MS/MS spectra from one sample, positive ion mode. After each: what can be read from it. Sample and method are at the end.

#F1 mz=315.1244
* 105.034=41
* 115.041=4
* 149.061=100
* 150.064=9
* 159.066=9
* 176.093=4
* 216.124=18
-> Tentatively Diethylene glycol dibenzoate, O=C(OCCOCCOC(=O)c1ccccc1)c1ccccc1 (C18H18O5, [M+H]+). (p = 0.55). Eluted at 1.5 min.
Fragment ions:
- 159.066 = C7H11O4+ (C11H8O lost)
- 149.061 = C9H9O2+ (C9H10O3 lost)
- 105.034 = C7H5O+
Chance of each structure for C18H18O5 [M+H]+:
- 0.55 Diethylene glycol dibenzoate, O=C(OCCOCCOC(=O)c1ccccc1)c1ccccc1
- 0.45 not listed

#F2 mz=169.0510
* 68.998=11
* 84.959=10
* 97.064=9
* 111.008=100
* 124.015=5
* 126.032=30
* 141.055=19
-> Tentatively 2,6-Dimethoxyquinone, COC1=CC(=O)C=C(OC)C1=O (C8H8O4, [M+H]+). (p = 0.60). Eluted at 1.6 min.
Fragment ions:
- 141.055 = C7H9O3+ (CO lost)
- 126.032 = C6H6O3+•
- 111.008 = C5H3O3+ (C3H6O lost)
- 68.998 = C3HO2+ (C5H8O2 lost)
Chance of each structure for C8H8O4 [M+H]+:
- 0.60 2,6-Dimethoxyquinone, COC1=CC(=O)C=C(OC)C1=O
- 0.14 2,5-Dimethoxy-1,4-benzoquinone, COC1=CC(=O)C(OC)=CC1=O
- 0.05 4,5-dimethoxycyclohexa-3,5-diene-1,2-dione, COC1=CC(=O)C(=O)C=C1OC
- 0.04 3,5-dimethoxycyclohexa-3,5-diene-1,2-dione, COC1=CC(=O)C(=O)C(OC)=C1
- 0.17 not listed

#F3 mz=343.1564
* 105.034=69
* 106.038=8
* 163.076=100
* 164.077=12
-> Likely Di(propylene glycol) dibenzoate, CC(COCC(C)OC(=O)c1ccccc1)OC(=O)c1ccccc1 or a close isomer (C20H22O5, [M+H]+). A better scan would help confirm this. (p = 0.75). Eluted at 1.7 min.
Fragment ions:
- 163.076 = C10H11O2+ (C10H12O3 lost)
- 105.034 = C7H5O+
Chance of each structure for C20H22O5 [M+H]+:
- 0.40 Di(propylene glycol) dibenzoate, CC(COCC(C)OC(=O)c1ccccc1)OC(=O)c1ccccc1
- 0.16 3-(3-benzoyloxypropoxy)propyl benzoate, O=C(OCCCOCCCOC(=O)c1ccccc1)c1ccccc1
- 0.10 2-(2-benzoyloxypropoxy)propyl benzoate, CC(COC(=O)c1ccccc1)OCC(C)OC(=O)c1ccccc1
- 0.09 3-(2-benzoyloxypropoxy)propyl benzoate, CC(COCCCOC(=O)c1ccccc1)OC(=O)c1ccccc1
- 0.25 not listed

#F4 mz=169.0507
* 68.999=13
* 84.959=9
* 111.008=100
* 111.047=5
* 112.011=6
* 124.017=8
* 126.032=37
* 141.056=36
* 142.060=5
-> Tentatively 2,6-Dimethoxyquinone, COC1=CC(=O)C=C(OC)C1=O (C8H8O4, [M+H]+). (p = 0.60). Eluted at 1.7 min.
Fragment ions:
- 141.056 = C7H9O3+ (CO lost)
- 126.032 = C6H6O3+•
- 111.008 = C5H3O3+ (C3H6O lost)
Chance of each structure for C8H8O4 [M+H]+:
- 0.60 2,6-Dimethoxyquinone, COC1=CC(=O)C=C(OC)C1=O
- 0.14 2,5-Dimethoxy-1,4-benzoquinone, COC1=CC(=O)C(OC)=CC1=O
- 0.05 4,5-dimethoxycyclohexa-3,5-diene-1,2-dione, COC1=CC(=O)C(=O)C=C1OC
- 0.04 3,5-dimethoxycyclohexa-3,5-diene-1,2-dione, COC1=CC(=O)C(=O)C(OC)=C1
- 0.17 not listed

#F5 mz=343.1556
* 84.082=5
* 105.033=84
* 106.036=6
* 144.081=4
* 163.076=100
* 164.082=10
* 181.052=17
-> Tentatively Di(propylene glycol) dibenzoate, CC(COCC(C)OC(=O)c1ccccc1)OC(=O)c1ccccc1 (C20H22O5, [M+H]+). (p = 0.60). Eluted at 1.7 min.
Fragment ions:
- 163.076 = C10H11O2+ (C10H12O3 lost)
- 105.033 = C7H5O+
Chance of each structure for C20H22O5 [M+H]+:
- 0.60 Di(propylene glycol) dibenzoate, CC(COCC(C)OC(=O)c1ccccc1)OC(=O)c1ccccc1
- 0.11 2-(2-benzoyloxypropoxy)propyl benzoate, CC(COC(=O)c1ccccc1)OCC(C)OC(=O)c1ccccc1
- 0.10 3-(3-benzoyloxypropoxy)propyl benzoate, O=C(OCCCOCCCOC(=O)c1ccccc1)c1ccccc1
- 0.09 2-(1-benzoyloxypropan-2-yloxy)propyl benzoate, CC(COC(=O)c1ccccc1)OC(C)COC(=O)c1ccccc1
- 0.10 not listed

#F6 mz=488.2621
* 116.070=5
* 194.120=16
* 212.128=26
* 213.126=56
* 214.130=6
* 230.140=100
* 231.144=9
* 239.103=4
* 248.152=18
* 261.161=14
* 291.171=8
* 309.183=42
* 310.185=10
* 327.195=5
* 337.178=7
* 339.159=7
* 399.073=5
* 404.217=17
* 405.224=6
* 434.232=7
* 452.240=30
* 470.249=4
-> C22H38N3O9+; most likely C22H37N3O9 as [M+H]+. No structure assigned. (p = 0.82). Eluted at 1.8 min.
Fragment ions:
- 434.232 = C22H32N3O6+ (3 H2O lost)
- 405.224 = C18H33N2O8+ (C4H5NO lost)
- 404.217 = C18H32N2O8+•
- 339.159 = C16H23N2O6+ (C6H15NO3 lost)
- 337.178 = C17H25N2O5+ (C5H13NO4 lost)
- 309.183 = C16H25N2O4+ (C6H13NO5 lost)
- 261.161 = C15H21N2O2+
- 248.152 = C11H22NO5+
- 239.103 = C11H15N2O4+
- 230.140 = C11H20NO4+
- 213.126 = C10H17N2O3+
- 212.128 = C11H18NO3+
- 116.070 = C5H10NO2+
Chance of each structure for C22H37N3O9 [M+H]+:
- 0.09 CC(C)CC(NCC(=O)C(O)C(O)C(O)CO)C(=O)N1CCCC1C(=O)N1CCCC1C(=O)O (in silico)
- 0.05 CCC(C)C(NCC(=O)C(O)C(O)C(O)CO)C(=O)N1CCCC1C(=O)N1CCCC1C(=O)O (in silico)
- 0.86 not listed

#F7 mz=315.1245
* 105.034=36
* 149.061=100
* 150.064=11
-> Tentatively Diethylene glycol dibenzoate, O=C(OCCOCCOC(=O)c1ccccc1)c1ccccc1 (C18H18O5, [M+H]+). (p = 0.56). Eluted at 1.9 min.
Fragment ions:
- 149.061 = C9H9O2+ (C9H10O3 lost)
- 105.034 = C7H5O+
Chance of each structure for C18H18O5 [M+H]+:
- 0.56 Diethylene glycol dibenzoate, O=C(OCCOCCOC(=O)c1ccccc1)c1ccccc1
- 0.44 not listed

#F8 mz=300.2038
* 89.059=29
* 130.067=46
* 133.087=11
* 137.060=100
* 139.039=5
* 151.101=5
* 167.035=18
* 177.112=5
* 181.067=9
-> The ion is C12H30NO7+. A better scan would help confirm this. (p = 0.92). Eluted at 2.0 min.
Fragment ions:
- 139.039 = C7H7O3+ (C5H23NO4 lost)
- 137.060 = C8H9O2+ (C4H21NO5 lost)
- 133.087 = C6H13O3+ (C6H17NO4 lost)

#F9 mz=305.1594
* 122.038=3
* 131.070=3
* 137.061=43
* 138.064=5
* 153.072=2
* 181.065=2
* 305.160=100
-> Likely Hexaethylene glycol, OCCOCCOCCOCCOCCOCCO (C12H26O7, [M+Na]+). Another ion of the same compound would help confirm this. (p = 0.78). Eluted at 2.1 min.
Fragment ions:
- 305.160 = C12H26NaO7+ (precursor)
- 137.061 = C8H9O2+ (C4H17NaO5 lost)

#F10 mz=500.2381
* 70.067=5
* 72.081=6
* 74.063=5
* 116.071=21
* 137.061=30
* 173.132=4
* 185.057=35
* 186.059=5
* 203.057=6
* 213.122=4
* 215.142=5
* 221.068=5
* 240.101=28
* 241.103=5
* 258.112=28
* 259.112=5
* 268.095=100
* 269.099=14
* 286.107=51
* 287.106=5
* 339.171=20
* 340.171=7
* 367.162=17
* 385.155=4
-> Small ions: 137.061 C8H9O2+, 116.071 C5H10NO2+, 72.081 C4H10N+. Eluted at 2.2 min.

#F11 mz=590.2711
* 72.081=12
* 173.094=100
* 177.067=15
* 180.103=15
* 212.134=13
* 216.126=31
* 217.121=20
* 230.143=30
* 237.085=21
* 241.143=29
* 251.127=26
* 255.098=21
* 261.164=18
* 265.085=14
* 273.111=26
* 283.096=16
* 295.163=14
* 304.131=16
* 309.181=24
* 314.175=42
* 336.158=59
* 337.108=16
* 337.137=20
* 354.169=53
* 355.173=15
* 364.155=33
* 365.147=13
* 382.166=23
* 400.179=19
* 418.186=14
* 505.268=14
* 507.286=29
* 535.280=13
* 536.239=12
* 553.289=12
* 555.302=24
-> Precursor loses 3 H2O to 536.239. Small ions: 72.081 C4H10N+. Eluted at 2.3 min.

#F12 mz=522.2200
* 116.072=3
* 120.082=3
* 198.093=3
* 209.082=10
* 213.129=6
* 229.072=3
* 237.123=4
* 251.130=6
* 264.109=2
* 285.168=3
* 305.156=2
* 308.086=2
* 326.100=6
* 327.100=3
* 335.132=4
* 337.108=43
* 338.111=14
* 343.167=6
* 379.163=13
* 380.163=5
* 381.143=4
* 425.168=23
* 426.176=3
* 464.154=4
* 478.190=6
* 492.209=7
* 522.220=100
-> Precursor loses CH2O to 492.209. Small ions: 120.082 C8H10N+. Eluted at 2.3 min.

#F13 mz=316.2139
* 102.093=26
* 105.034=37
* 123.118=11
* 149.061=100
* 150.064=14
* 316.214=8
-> C16H30NO5+; most likely C16H29NO5 as [M+H]+. No structure assigned. A better scan would help confirm this. (p = 0.85). Eluted at 2.3 min.
Fragment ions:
- 316.214 = C16H30NO5+ (precursor)
- 149.061 = C9H9O2+ (C7H21NO3 lost)
- 123.118 = C9H15+ (C7H15NO5 lost)
- 105.034 = C7H5O+
- 102.093 = C5H12NO+
Chance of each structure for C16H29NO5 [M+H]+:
- 0.09 COC(=O)CCC(=O)OCCN1C(C)(C)CC(O)CC1(C)C
- 0.03 CC1(C)CC(OC(=O)CCCC(=O)O)CC(C)(C)N1CCO (in silico)
- 0.88 not listed

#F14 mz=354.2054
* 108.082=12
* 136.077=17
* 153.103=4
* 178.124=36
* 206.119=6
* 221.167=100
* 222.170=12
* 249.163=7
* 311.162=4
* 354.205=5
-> Ion formula probably C17H28N3O5+. (p = 0.73). Eluted at 2.4 min.
Fragment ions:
- 354.205 = C17H28N3O5+ (precursor)
- 311.162 = C15H23N2O5+ (C2H5N lost)
- 221.167 = C13H21N2O+ (C4H7NO4 lost)
- 206.119 = C12H16NO2+ (C5H12N2O3 lost)
- 178.124 = C11H16NO+ (C6H12N2O4 lost)
- 153.103 = C8H13N2O+
- 136.077 = C8H10NO+
- 108.082 = C7H10N+

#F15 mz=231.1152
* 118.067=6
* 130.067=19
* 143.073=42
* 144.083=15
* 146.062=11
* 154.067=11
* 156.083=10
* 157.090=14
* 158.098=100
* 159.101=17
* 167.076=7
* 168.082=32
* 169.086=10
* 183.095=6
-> Likely Tetrahydroharman-3-carboxylic acid, CC1NC(C(=O)O)Cc2c1[nH]c1ccccc21 (C13H14N2O2, [M+H]+). (p = 0.86). Eluted at 2.5 min.
Fragment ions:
- 168.082 = C12H10N+ (CH5NO2 lost)
- 158.098 = C11H12N+ (C2H3NO2 lost)
- 157.090 = C11H11N+•
- 146.062 = C9H8NO+ (C4H7NO lost)
- 144.083 = C10H10N+ (C3H5NO2 lost)
- 143.073 = C10H9N+•
- 130.067 = C9H8N+ indolylmethyl (quinolinium)
- 118.067 = C8H8N+ (C5H7NO2 lost)
Chance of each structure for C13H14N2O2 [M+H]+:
- 0.86 Tetrahydroharman-3-carboxylic acid, CC1NC(C(=O)O)Cc2c1[nH]c1ccccc21
- 0.14 not listed

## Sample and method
Sample origin: Homo sapiens
Acquired on: maXis
Study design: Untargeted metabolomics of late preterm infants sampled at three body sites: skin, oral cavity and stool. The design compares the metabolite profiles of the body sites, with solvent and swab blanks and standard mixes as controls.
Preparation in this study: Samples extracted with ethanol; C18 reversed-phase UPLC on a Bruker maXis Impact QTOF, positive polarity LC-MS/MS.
Clinical group: healthy late preterm infant
Method: C18 RP-UPLC maXis Impact positive mode
Material: feces
Tags: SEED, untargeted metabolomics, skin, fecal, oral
